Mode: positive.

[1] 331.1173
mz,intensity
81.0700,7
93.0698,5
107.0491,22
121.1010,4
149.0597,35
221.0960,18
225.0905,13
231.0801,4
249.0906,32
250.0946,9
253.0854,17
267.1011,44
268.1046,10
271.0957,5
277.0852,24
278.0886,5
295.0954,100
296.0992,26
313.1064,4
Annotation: Likely formula C18H18O6 ([M+H]+, ion C18H19O6+). Confidence 0.88. Elutes at 172 s.
Assigned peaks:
- 81.0700 C6H9+
- 93.0698 C7H9+
- 107.0491 C7H7O+
- 121.1010 C9H13+
- 149.0597 C9H9O2+
- 221.0960 C16H13O+
- 225.0905 C15H13O2+
- 231.0801 C17H11O+
- 249.0906 C17H13O2+ (CH6O4 lost)
- 253.0854 C16H13O3+ (C2H6O3 lost)
- 267.1011 C17H15O3+ (CH2O2 + H2O lost)
- 271.0957 C16H15O4+ (C2H4O2 lost)
- 277.0852 C18H13O3+ (3 H2O lost)
- 295.0954 C18H15O4+ (2 H2O lost)
- 313.1064 C18H17O5+ (H2O lost)
Chance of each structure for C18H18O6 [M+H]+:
- O=C(O)CCc1ccc(O)c(-c2cc(CCC(=O)O)ccc2O)c1 0.26
- O=C(O)CCc1ccc(Oc2cc(CCC(=O)O)ccc2O)cc1 0.08
- something else 0.66

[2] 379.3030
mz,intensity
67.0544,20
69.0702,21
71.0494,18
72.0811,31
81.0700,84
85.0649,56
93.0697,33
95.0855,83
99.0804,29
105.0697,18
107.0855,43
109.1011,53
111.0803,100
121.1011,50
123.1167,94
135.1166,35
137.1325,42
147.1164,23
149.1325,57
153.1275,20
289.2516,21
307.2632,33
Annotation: Low-mass fragments fit 149.1325 C11H17+, 147.1164 C11H15+, 137.1325 C10H17+, 135.1166 C10H15+, 123.1167 C9H15+, 121.1011 C9H13+, 109.1011 C8H13+, 107.0855 C8H11+, 105.0697 C8H9+, 95.0855 C7H11+, 93.0697 C7H9+, 81.0700 C6H9+, 72.0811 C4H10N+, 71.0494 C4H7O+, 69.0702 C5H9+, 67.0544 C5H7+. No confident formula. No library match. Elutes at 169 s.

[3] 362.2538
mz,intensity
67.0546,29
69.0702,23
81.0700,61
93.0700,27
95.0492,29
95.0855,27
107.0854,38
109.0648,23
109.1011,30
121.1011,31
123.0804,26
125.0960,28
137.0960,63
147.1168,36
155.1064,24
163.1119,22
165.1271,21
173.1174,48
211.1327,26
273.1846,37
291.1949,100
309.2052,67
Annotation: [M+NH4]+ of C18H32O6; a weak lead is delta14-9-PhytoF, CCC(O)C=CC(O)C1CC(O)C(CCCCCCCC(=O)O)O1 or something close to it. Confidence 0.59. Elutes at 172 s.
Assigned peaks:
- 67.0546 C5H7+
- 69.0702 C5H9+
- 81.0700 C6H9+
- 93.0700 C7H9+
- 95.0492 C6H7O+
- 95.0855 C7H11+
- 107.0854 C8H11+
- 109.0648 C7H9O+
- 109.1011 C8H13+
- 121.1011 C9H13+
- 123.0804 C8H11O+
- 125.0960 C8H13O+
- 137.0960 C9H13O+
- 147.1168 C11H15+
- 155.1064 C9H15O2+
- 163.1119 C11H15O+
- 165.1271 C11H17O+
- 173.1174 C9H17O3+
- 273.1846 C18H25O2+ (H11NO4 lost)
- 291.1949 C18H27O3+ (H9NO3 lost)
- 309.2052 C18H29O4+ (2 H2O + NH3 lost)
Chance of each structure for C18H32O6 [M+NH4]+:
- delta14-10-PhytoF, CCC(O)C=CC1OC(C(O)CCCCCCCC(=O)O)CC1O 0.13
- delta14-9-PhytoF, CCC(O)C=CC(O)C1CC(O)C(CCCCCCCC(=O)O)O1 0.09
- delta10-13-PhytoF, CCC1OC(C(O)C=CC(O)CCCCCCCC(=O)O)CC1O 0.04
- FA 18:2+4O, CCC(O)C1CC(O)C(C=CC(O)CCCCCCCC(=O)O)O1 0.04
- something else 0.70

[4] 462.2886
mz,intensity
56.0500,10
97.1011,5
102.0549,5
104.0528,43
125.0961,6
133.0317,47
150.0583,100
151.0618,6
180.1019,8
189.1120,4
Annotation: Tentative composition C23H44NO6S+. Confidence 0.72. Elutes at 176 s.
Assigned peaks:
- 56.0500 C3H6N+
- 97.1011 C7H13+
- 102.0549 C4H8NO2+
- 104.0528 C4H10NS+
- 125.0961 C8H13O+
- 133.0317 C5H9O2S+
- 150.0583 C5H12NO2S+
- 180.1019 C10H14NO2+
- 189.1120 C9H17O4+

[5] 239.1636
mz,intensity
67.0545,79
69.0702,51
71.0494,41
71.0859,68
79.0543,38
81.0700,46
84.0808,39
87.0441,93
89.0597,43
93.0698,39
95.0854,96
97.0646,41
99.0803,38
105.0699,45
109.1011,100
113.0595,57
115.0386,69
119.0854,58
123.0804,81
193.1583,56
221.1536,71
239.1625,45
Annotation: Losses from the precursor: H2O to 221.1536, CH2O2 to 193.1583. Low-mass fragments fit 119.0854 C9H11+, 115.0386 C5H7O3+, 109.1011 C8H13+, 105.0699 C8H9+, 95.0854 C7H11+, 93.0698 C7H9+, 89.0597 C4H9O2+, 87.0441 C4H7O2+, 81.0700 C6H9+, 79.0543 C6H7+, 71.0859 C5H11+, 71.0494 C4H7O+, 69.0702 C5H9+, 67.0545 C5H7+. No confident formula. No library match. Elutes at 171 s.

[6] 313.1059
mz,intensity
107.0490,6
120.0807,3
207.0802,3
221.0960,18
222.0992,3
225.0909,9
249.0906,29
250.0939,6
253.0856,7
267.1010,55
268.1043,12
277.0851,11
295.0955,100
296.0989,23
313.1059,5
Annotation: Likely formula C18H16O5 ([M+H]+, ion C18H17O5+). Confidence 0.89. Elutes at 171 s.
Assigned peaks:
- 107.0490 C7H7O+
- 221.0960 C16H13O+ (C2H4O4 lost)
- 225.0909 C15H13O2+ (C3H4O3 lost)
- 249.0906 C17H13O2+ (CH2O2 + H2O lost)
- 253.0856 C16H13O3+ (C2H4O2 lost)
- 267.1010 C17H15O3+ (CH2O2 lost)
- 277.0851 C18H13O3+ (2 H2O lost)
- 295.0955 C18H15O4+ (H2O lost)
- 313.1059 precursor

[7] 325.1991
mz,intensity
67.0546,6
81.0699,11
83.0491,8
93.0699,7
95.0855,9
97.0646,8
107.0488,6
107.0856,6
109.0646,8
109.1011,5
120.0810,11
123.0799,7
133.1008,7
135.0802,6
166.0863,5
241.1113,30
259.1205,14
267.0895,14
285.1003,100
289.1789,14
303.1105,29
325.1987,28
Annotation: Losses from the precursor: 2 H2O to 289.1789. Low-mass fragments fit 133.1008 C10H13+, 120.0810 C8H10N+, 109.1011 C8H13+, 107.0856 C8H11+, 95.0855 C7H11+, 93.0699 C7H9+, 81.0699 C6H9+, 67.0546 C5H7+. No confident formula. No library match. Elutes at 169 s.

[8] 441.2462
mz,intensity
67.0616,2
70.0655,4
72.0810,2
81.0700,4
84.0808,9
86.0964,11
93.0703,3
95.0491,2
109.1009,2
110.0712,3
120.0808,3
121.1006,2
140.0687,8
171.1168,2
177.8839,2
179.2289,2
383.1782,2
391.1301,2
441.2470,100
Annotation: Tentative composition C24H33N4O4+. This scan alone may not settle the call. Confidence 0.62. Elutes at 174 s.
Assigned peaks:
- 70.0655 C4H8N+
- 72.0810 C4H10N+
- 81.0700 C6H9+
- 84.0808 C5H10N+
- 86.0964 C5H12N+
- 93.0703 C7H9+
- 95.0491 C6H7O+
- 109.1009 C8H13+
- 110.0712 C5H8N3+
- 120.0808 C8H10N+
- 121.1006 C9H13+
- 140.0687 C5H8N4O+•
- 171.1168 C13H15+
- 441.2470 precursor

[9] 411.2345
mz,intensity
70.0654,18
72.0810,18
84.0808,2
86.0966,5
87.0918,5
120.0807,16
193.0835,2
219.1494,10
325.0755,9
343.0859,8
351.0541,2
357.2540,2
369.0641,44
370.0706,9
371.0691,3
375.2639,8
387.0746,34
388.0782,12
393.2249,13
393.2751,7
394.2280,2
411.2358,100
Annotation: Losses from the precursor: H2O to 393.2249. Low-mass fragments fit 120.0807 C8H10N+, 87.0918 C4H11N2+, 86.0966 C5H12N+, 84.0808 C5H10N+, 72.0810 C4H10N+, 70.0654 C4H8N+. No confident formula. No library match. Elutes at 170 s.

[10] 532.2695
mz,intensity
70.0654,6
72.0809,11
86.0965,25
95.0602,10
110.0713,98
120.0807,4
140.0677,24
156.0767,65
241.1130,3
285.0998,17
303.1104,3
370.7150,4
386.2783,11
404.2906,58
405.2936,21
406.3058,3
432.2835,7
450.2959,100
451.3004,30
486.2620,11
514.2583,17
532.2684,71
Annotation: Losses from the precursor: H2O to 514.2583. Low-mass fragments fit 95.0602 C5H7N2+, 86.0965 C5H12N+, 72.0809 C4H10N+, 70.0654 C4H8N+. No confident formula. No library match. Elutes at 169 s.

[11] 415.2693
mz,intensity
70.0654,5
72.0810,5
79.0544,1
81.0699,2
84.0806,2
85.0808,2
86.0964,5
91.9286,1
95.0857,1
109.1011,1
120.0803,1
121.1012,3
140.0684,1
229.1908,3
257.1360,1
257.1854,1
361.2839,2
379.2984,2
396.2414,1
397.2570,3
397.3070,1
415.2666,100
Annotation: Low-mass fragments fit 121.1012 C9H13+, 120.0803 C8H10N+, 109.1011 C8H13+, 95.0857 C7H11+, 86.0964 C5H12N+, 84.0806 C5H10N+, 81.0699 C6H9+, 79.0544 C6H7+, 72.0810 C4H10N+, 70.0654 C4H8N+. Candidate ion formulas, none certain: C23H35N4O3+ (score 0.36, explains 73%). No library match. Elutes at 177 s.

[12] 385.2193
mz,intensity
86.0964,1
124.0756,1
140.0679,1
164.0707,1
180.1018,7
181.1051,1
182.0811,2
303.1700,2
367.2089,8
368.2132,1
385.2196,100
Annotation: Ion formula C18H34NaO7+; adduct and structure open. This ion alone may not settle the call. Elutes at 173 s.

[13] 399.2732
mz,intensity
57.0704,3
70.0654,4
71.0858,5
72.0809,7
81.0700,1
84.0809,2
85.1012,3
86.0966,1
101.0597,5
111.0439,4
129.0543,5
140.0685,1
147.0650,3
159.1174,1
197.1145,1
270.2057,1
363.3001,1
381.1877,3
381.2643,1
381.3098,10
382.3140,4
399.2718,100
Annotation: Losses from the precursor: H2O to 381.2643. Low-mass fragments fit 159.1174 C12H15+, 86.0966 C5H12N+, 85.1012 C6H13+, 84.0809 C5H10N+, 81.0700 C6H9+, 72.0809 C4H10N+, 71.0858 C5H11+, 70.0654 C4H8N+, 57.0704 C4H9+. No confident formula. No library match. Elutes at 173 s.

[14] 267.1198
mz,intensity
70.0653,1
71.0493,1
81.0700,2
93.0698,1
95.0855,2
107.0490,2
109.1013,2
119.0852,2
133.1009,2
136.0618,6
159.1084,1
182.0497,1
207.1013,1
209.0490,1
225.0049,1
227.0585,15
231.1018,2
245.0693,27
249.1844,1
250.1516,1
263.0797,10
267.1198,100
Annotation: Tentative composition C12H20NaO5+. This ion alone may not settle the call. Elutes at 167 s.

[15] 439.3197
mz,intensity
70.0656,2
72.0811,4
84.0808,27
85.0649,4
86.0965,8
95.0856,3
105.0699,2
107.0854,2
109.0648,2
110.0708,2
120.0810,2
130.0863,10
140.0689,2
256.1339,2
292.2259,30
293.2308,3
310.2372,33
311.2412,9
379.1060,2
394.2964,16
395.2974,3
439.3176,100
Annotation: Low-mass fragments fit 120.0810 C8H10N+, 110.0708 C5H8N3+, 107.0854 C8H11+, 105.0699 C8H9+, 95.0856 C7H11+, 86.0965 C5H12N+, 84.0808 C5H10N+, 72.0811 C4H10N+, 70.0656 C4H8N+. No confident formula. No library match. Elutes at 173 s.

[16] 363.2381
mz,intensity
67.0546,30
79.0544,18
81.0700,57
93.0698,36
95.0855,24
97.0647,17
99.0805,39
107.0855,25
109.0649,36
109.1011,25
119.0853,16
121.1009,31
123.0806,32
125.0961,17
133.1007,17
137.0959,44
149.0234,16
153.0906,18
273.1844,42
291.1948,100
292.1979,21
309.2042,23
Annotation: Low-mass fragments fit 133.1007 C10H13+, 121.1009 C9H13+, 119.0853 C9H11+, 109.1011 C8H13+, 107.0855 C8H11+, 95.0855 C7H11+, 93.0698 C7H9+, 81.0700 C6H9+, 79.0544 C6H7+, 67.0546 C5H7+. No confident formula. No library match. Elutes at 169 s.

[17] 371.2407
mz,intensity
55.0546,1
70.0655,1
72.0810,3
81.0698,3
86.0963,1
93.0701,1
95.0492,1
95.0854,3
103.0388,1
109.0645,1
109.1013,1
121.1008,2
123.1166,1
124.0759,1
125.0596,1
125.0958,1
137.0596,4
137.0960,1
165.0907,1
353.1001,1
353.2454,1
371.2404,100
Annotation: Low-mass fragments fit 124.0759 C7H10NO+, 123.1166 C9H15+, 121.1008 C9H13+, 109.1013 C8H13+, 103.0388 C4H7O3+, 95.0854 C7H11+, 93.0701 C7H9+, 86.0963 C5H12N+, 81.0698 C6H9+, 72.0810 C4H10N+, 70.0655 C4H8N+, 55.0546 C4H7+. No confident formula. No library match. Elutes at 177 s.

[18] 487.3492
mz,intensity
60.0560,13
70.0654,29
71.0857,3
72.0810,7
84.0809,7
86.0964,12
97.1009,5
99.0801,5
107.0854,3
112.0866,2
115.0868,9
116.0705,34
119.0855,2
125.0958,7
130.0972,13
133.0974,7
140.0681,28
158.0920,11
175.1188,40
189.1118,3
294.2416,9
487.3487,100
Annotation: Tentative composition C27H48N2NaO4+. This ion alone may not settle the call. Confidence 0.68. Elutes at 177 s.
Assigned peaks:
- 70.0654 C4H8N+
- 71.0857 C5H11+
- 72.0810 C4H10N+
- 84.0809 C5H10N+
- 86.0964 C5H12N+
- 97.1009 C7H13+
- 99.0801 C6H11O+
- 107.0854 C8H11+
- 115.0868 C5H11N2O+
- 116.0705 C5H10NO2+
- 119.0855 C9H11+
- 125.0958 C8H13O+
- 133.0974 C5H13N2O2+
- 140.0681 C5H11NNaO2+
- 189.1118 C9H17O4+
- 487.3487 precursor

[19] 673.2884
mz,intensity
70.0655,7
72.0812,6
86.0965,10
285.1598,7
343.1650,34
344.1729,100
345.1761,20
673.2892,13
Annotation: Tentative composition C34H42N4NaO9+. This scan alone may not settle the call. Confidence 0.66. Elutes at 170 s.
Assigned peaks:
- 70.0655 C4H8N+
- 72.0812 C4H10N+
- 86.0965 C5H12N+
- 344.1729 C20H23N3NaO+
- 673.2892 precursor

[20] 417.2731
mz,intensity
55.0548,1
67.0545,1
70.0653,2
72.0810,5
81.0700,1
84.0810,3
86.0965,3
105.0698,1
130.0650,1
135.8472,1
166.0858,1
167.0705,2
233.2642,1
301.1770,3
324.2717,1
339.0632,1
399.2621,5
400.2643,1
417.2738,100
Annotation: Losses from the precursor: H2O to 399.2621. Low-mass fragments fit 130.0650 C9H8N+, 105.0698 C8H9+, 86.0965 C5H12N+, 84.0810 C5H10N+, 81.0700 C6H9+, 72.0810 C4H10N+, 70.0653 C4H8N+, 67.0545 C5H7+, 55.0548 C4H7+. Candidate ion formulas, none certain: C22H38N2NaO4+ (score 0.09, explains 79%). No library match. Elutes at 175 s.

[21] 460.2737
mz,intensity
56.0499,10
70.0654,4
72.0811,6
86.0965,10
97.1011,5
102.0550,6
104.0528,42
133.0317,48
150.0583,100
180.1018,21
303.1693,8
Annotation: Likely formula C23H41NO6S ([M+H]+, ion C23H42NO6S+). Class: Carboxylic acids and derivatives. Confidence 0.71. Elutes at 167 s.
Assigned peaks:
- 56.0499 C3H6N+
- 70.0654 C4H8N+
- 72.0811 C4H10N+
- 86.0965 C5H12N+
- 97.1011 C7H13+
- 102.0550 C4H8NO2+
- 104.0528 C4H10NS+
- 133.0317 C5H9O2S+
- 150.0583 C5H12NO2S+
- 180.1018 C10H14NO2+

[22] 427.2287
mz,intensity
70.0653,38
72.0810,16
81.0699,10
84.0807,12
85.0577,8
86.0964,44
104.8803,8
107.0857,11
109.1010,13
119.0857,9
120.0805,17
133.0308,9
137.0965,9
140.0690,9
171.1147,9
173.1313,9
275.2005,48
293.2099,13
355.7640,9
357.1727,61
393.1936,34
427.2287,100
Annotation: Low-mass fragments fit 137.0965 C9H13O+, 120.0805 C8H10N+, 119.0857 C9H11+, 109.1010 C8H13+, 107.0857 C8H11+, 86.0964 C5H12N+, 84.0807 C5H10N+, 81.0699 C6H9+, 72.0810 C4H10N+, 70.0653 C4H8N+. No confident formula. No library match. Elutes at 176 s.

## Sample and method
Organism: Mus musculus
MS platform: Q Exactive
Strain: C57BL/6N
Method: C18 UHPLC, Q Exactive, positive mode
Material: feces
Project: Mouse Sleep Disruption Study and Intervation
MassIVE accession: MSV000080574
